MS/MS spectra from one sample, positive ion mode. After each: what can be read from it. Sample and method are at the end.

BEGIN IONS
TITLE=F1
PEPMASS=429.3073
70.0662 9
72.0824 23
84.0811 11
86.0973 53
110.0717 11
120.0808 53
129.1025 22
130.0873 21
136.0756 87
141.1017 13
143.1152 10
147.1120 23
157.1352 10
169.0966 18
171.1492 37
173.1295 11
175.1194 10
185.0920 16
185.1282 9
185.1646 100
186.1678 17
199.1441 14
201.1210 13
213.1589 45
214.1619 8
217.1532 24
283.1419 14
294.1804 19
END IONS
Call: Main product ions: 213.1589 C11H21N2O2+, 185.1646 C10H21N2O+, 86.0973 C5H12N+. Best ion formula, uncertain: C21H41N4O5+. Elutes at 3.3 min.

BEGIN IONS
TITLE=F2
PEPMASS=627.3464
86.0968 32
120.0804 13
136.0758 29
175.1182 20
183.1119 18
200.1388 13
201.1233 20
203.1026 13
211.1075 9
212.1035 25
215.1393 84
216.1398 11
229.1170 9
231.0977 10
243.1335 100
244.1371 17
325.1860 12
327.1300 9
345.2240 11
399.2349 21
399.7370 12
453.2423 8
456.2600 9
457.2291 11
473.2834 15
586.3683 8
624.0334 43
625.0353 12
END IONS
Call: Small ions: 86.0968 C5H12N+. Formula: undetermined. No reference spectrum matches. Elutes at 3.3 min.

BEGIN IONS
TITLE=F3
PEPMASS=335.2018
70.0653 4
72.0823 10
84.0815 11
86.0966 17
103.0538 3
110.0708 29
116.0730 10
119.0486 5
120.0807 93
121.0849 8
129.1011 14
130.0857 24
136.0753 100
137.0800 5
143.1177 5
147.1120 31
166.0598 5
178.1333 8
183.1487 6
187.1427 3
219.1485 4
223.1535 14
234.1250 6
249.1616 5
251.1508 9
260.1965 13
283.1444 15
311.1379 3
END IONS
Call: Small ions: 130.0857 C6H12NO2+, 110.0708 C5H8N3+, 86.0966 C5H12N+. Formula: undetermined. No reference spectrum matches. Elutes at 3.3 min.

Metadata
Organism: Mus musculus
Mass spectrometer: impact
Study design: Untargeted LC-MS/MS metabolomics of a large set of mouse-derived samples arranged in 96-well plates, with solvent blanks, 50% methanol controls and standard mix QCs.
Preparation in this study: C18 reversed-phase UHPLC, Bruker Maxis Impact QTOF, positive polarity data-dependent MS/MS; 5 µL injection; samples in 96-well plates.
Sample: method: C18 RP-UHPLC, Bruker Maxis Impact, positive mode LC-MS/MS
